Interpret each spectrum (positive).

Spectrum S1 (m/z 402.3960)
340.3591 ... 977 (C22H46NO+ (C2H6O2 lost)), 360.2512 ... 133, 384.3849 ... 103, 402.3957 ... 10000 (precursor)
-> Likely formula C24H51NO3 ([M+H]+, ion C24H52NO3+). It comes off at 162 s. Collision energy 25.
Candidates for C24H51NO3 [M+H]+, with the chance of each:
2-[2-(2-hydroxyethoxy)ethyl-octadecylamino]ethanol, CCCCCCCCCCCCCCCCCCN(CCO)CCOCCO, p=0.11
none of these, p=0.89

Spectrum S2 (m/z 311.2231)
81.0707 ... 3066 (C6H9+), 83.0863 ... 2157 (C6H11+), 95.0860 ... 4495 (C7H11+), 109.1020 ... 2776 (C8H13+), 121.1018 ... 2451 (C9H13+), 123.1173 ... 2598 (C9H15+)
125.0963 ... 2023 (C8H13O+), 135.1173 ... 2350 (C10H15+), 164.9208 ... 2861, 247.2071 ... 2847 (C17H27O+ (CH2O2 + H2O lost)), 275.2009 ... 10000, 279.2323 ... 4497
293.2127 ... 9253 (C18H29O3+ (H2O lost)), 311.2220 ... 2458 (precursor)
-> Ion formula C18H31O4+; adduct and structure open. It comes off at 162 s. Collision energy 25.

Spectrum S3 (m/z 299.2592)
81.0706 ... 9282 (C6H9+), 83.0864 ... 6558 (C6H11+), 95.0864 ... 7725 (C7H11+), 97.1021 ... 10000 (C7H13+), 109.1020 ... 7388 (C8H13+), 123.1174 ... 5757 (C9H15+)
133.1021 ... 4346 (C10H13+), 155.1441 ... 3523 (C10H19O+), 161.1334 ... 3896 (C12H17+), 245.2269 ... 4055, 257.1760 ... 8423, 263.2380 ... 5117 (C18H31O+ (2 H2O lost))
267.1973 ... 4011, 299.2586 ... 3647 (precursor)
-> Likely formula C18H34O3 ([M+H]+, ion C18H35O3+). The spectrum may be mixed. It comes off at 165 s. Collision energy 25.
Candidates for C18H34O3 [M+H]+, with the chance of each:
FA 18:1+1O, CCCCCCCCC1OC1CCCCCCCC(=O)O, p=0.11
10-Oxooctadecanoic acid, CCCCCCCCC(=O)CCCCCCCCC(=O)O, p=0.05
12-Oxooctadecanoic acid, CCCCCCC(=O)CCCCCCCCCCC(=O)O, p=0.04
none of these, p=0.80

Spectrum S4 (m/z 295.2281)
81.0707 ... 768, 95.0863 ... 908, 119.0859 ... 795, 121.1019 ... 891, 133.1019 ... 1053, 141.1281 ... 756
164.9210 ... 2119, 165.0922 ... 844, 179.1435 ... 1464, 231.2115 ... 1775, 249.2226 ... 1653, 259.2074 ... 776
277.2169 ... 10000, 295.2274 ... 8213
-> Likely formula C18H30O3 ([M+H]+, ion C18H31O3+). It comes off at 167 s. Collision energy 25.

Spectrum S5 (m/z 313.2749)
81.0707 ... 2028 (C6H9+), 83.0864 ... 1803 (C6H11+), 85.1020 ... 988 (C6H13+), 90.9774 ... 1049, 95.0864 ... 2820 (C7H11+), 97.1018 ... 1705 (C7H13+)
109.1022 ... 2352 (C8H13+), 123.1171 ... 1454 (C9H15+), 135.1169 ... 957, 217.1956 ... 900, 271.2266 ... 2827, 277.2165 ... 2334
295.2270 ... 2969, 313.2747 ... 10000 (precursor)
-> Ion formula C19H37O3+; adduct and structure open. The spectrum may be mixed. It comes off at 167 s. Collision energy 25.

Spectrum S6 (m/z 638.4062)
86.0974 ... 338, 104.1077 ... 247, 184.0740 ... 10000 (C5H15NO4P+), 638.4077 ... 1189 (precursor)
-> Tentatively the lipid PC 23:1;O2 (C31H60NO10P, [M+H]+). It comes off at 168 s. Collision energy 25.

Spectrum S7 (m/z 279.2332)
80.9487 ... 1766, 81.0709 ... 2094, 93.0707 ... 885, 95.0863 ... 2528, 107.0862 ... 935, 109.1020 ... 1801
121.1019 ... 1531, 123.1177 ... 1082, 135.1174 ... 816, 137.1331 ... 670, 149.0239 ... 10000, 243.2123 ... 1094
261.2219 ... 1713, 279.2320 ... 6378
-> Ion formula C18H31O2+; adduct and structure open. It comes off at 168 s. Collision energy 25.

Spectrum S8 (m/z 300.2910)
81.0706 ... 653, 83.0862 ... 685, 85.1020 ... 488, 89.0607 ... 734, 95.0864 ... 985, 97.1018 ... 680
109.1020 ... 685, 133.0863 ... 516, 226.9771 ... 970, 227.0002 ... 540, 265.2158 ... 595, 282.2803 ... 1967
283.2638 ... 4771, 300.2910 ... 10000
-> Ion formula C18H38NO2+; adduct and structure open. This ion alone may not settle the call. It comes off at 170 s. Collision energy 25.

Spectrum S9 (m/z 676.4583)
86.0973 ... 430 (C5H12N+), 104.1079 ... 425 (C5H14NO+), 184.0741 ... 10000 (C5H15NO4P+), 203.0092 ... 239, 262.0828 ... 381, 527.2070 ... 696
630.3096 ... 464, 676.4615 ... 1021 (precursor)
-> Tentative composition C35H67NO9P+. It comes off at 170 s. Collision energy 25.

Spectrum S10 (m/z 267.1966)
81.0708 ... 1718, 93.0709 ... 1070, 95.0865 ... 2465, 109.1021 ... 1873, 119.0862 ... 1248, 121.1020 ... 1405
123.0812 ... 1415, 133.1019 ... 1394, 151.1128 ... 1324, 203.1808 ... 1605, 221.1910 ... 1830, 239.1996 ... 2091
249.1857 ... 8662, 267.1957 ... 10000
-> Precursor loses CH2O2 to 221.1910, CH2O2 + H2O to 203.1808. By mass alone: 151.1128 C10H15O+, 133.1019 C10H13+, 121.1020 C9H13+, 119.0862 C9H11+, 109.1021 C8H13+, 95.0865 C7H11+, 93.0709 C7H9+, 81.0708 C6H9+. Formula: undetermined. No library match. It comes off at 171 s. Collision energy 25.

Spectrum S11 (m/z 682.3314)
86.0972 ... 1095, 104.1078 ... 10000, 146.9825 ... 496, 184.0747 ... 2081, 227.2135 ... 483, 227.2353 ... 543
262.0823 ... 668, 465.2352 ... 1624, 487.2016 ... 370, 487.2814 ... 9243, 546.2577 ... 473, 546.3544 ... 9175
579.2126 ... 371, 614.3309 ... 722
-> By mass alone: 104.1078 C5H14NO+, 86.0972 C5H12N+. Formula: undetermined. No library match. It comes off at 172 s. Collision energy 25.

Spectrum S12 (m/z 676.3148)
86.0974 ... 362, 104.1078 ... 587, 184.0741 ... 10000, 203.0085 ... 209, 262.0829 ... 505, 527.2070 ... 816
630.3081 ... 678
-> By mass alone: 104.1078 C5H14NO+. Formula candidates: C36H47NNaO10+ (100% of fragment height). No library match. The spectrum may be mixed. It comes off at 172 s. Collision energy 25.

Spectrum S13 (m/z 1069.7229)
86.0973 ... 720 (C5H12N+), 104.1078 ... 7773 (C5H14NO+), 146.9822 ... 311, 487.2812 ... 6982, 546.3548 ... 10000, 1069.7202 ... 901 (precursor)
-> Ion formula C52H108N2NaO14P2+; adduct and structure open. It comes off at 173 s. Collision energy 25.

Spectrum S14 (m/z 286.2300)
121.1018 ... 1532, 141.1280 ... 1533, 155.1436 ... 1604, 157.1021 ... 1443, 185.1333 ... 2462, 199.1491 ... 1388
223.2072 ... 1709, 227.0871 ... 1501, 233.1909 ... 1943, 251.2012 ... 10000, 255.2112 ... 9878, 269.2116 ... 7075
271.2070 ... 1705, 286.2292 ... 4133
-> By mass alone: 157.1021 C12H13+, 121.1018 C9H13+. Formula: undetermined. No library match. It comes off at 173 s. Collision energy 25.

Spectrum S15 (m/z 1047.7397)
86.0974 ... 250, 104.1079 ... 5234 (C5H14NO+), 184.0742 ... 4900 (C5H15NO4P+), 506.3628 ... 1349 (C26H53NO6P+), 524.3731 ... 10000, 1047.7393 ... 925 (precursor)
-> Ion formula C52H109N2O14P2+; adduct and structure open. It comes off at 175 s. Collision energy 25.

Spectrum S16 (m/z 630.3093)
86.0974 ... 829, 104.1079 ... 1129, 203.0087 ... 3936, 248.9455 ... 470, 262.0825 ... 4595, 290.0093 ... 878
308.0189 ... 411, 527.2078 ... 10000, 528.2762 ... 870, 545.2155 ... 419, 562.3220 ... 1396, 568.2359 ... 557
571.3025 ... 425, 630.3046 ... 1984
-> By mass alone: 104.1079 C5H14NO+, 86.0974 C5H12N+. Formula: undetermined. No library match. It comes off at 175 s. Collision energy 25.

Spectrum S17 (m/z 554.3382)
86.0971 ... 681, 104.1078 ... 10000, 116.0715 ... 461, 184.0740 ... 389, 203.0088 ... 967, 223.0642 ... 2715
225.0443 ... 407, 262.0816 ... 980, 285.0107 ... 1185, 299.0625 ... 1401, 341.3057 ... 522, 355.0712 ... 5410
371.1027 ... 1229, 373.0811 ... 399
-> Likely siloxane background ion. It comes off at 176 s. Collision energy 25.

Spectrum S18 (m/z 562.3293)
86.0973 ... 1334 (C5H12N+), 104.1078 ... 10000 (C5H14NO+), 503.2549 ... 4414, 510.7706 ... 236, 562.3277 ... 2991 (precursor)
-> Tentatively the lipid LPC 18:0 (C26H54NO7P, [M+K]+). It comes off at 176 s. Collision energy 25.

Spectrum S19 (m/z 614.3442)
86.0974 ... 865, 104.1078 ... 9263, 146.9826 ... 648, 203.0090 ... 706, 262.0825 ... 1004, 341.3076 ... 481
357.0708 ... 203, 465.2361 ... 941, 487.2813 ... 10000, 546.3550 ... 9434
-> By mass alone: 104.1078 C5H14NO+, 86.0974 C5H12N+. Formula: undetermined. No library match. It comes off at 177 s. Collision energy 25.

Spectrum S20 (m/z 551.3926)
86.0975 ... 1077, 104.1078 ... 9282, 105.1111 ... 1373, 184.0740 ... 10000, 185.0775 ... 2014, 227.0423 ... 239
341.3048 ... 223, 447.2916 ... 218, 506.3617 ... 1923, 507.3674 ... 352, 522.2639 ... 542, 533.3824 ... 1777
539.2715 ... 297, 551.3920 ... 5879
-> Tentatively the lipid LPC 20:1 (C28H56NO7P, [M+H]+). The selected precursor is its M+1 isotope peak. It comes off at 177 s. Collision energy 25.

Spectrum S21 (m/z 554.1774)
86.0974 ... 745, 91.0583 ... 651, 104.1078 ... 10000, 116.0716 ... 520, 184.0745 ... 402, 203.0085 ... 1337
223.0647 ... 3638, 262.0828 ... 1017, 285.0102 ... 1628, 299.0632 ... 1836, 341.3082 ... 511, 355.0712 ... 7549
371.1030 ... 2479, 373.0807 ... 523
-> Likely siloxane background ion. It comes off at 177 s. Collision energy 25.

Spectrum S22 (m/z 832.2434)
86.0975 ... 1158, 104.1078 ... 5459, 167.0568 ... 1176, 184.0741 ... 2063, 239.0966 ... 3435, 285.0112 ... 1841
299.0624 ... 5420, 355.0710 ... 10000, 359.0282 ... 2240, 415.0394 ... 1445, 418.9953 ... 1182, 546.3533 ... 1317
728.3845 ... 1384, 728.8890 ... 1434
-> Likely siloxane background ion. It comes off at 178 s. Collision energy 25.

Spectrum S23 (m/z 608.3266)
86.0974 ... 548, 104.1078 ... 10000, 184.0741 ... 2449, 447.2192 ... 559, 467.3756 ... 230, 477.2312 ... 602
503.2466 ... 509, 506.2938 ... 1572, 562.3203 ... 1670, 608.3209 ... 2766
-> By mass alone: 104.1078 C5H14NO+, 86.0974 C5H12N+. Formula: undetermined. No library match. It comes off at 178 s. Collision energy 25.

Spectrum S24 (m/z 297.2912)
256.2644 ... 10000 (C16H34NO+ (C2H3N lost)), 279.2325 ... 537
-> Tentative composition C18H37N2O+. The spectrum may be mixed. It comes off at 178 s. Collision energy 25.

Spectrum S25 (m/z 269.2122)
81.0708 ... 6486 (C6H9+), 93.0708 ... 10000 (C7H9+), 95.0864 ... 8690 (C7H11+), 107.0864 ... 6245 (C8H11+), 109.1020 ... 3512 (C8H13+), 119.0863 ... 5598 (C9H11+)
121.1019 ... 4929 (C9H13+), 133.1019 ... 3194 (C10H13+), 159.1174 ... 3276, 175.1489 ... 3679 (C13H19+ (C3H10O3 lost)), 189.1645 ... 4372 (C14H21+ (C2H8O3 lost)), 199.1490 ... 3895 (C15H19+ (CH10O3 lost))
213.1646 ... 7226, 251.2019 ... 3374 (C16H27O2+ (H2O lost))
-> Tentative composition C16H29O3+. The spectrum may be mixed. It comes off at 178 s. Collision energy 25.

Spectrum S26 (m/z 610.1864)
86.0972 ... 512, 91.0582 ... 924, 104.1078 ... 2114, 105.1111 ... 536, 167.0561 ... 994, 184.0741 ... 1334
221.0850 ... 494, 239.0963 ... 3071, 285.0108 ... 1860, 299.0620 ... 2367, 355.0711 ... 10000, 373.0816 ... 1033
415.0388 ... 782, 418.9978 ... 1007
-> Likely siloxane background ion. It comes off at 179 s. Collision energy 25.

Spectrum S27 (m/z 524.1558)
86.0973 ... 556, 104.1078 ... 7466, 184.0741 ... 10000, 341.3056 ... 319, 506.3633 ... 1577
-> By mass alone: 104.1078 C5H14NO+, 86.0973 C5H12N+. Formula candidates: C25H27NNaO10+ (77% of fragment height). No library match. The spectrum may be mixed. It comes off at 179 s. Collision energy 25.

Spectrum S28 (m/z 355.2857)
81.0708 ... 3191 (C6H9+), 83.0864 ... 2774 (C6H11+), 91.0585 ... 5654, 95.0863 ... 4680 (C7H11+), 97.1020 ... 3700 (C7H13+), 109.1016 ... 3410 (C8H13+)
123.1177 ... 2393 (C9H15+), 155.1443 ... 1448 (C10H19O+), 245.2275 ... 1823 (C18H29+), 263.2383 ... 2392 (C18H31O+ (C3H8O3 lost)), 285.0107 ... 8002, 308.9000 ... 2958
320.3041 ... 1519, 355.2861 ... 10000 (precursor)
-> Tentative composition C21H39O4+. It comes off at 180 s. Collision energy 25.

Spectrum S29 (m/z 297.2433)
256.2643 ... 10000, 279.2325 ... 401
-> Tentative composition C18H33O3+. A better scan would help confirm this. Some main peaks are unassigned, so the spectrum may be mixed. The spectrum may be mixed. It comes off at 181 s. Collision energy 25.

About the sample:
Mass spectrometer: Thermo Q Exactive Plus Orbitrap
Study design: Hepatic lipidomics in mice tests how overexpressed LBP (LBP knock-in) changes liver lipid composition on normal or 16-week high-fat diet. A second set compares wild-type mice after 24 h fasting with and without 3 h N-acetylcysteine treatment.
Method: positive mode, reversed phase C18
Run type: pooled QC
This injection: material: Liver; chromatography: Reversed phase; ACQUITY UPLC CSH C18 (100 x 2.1mm,1.7um)
Dataset: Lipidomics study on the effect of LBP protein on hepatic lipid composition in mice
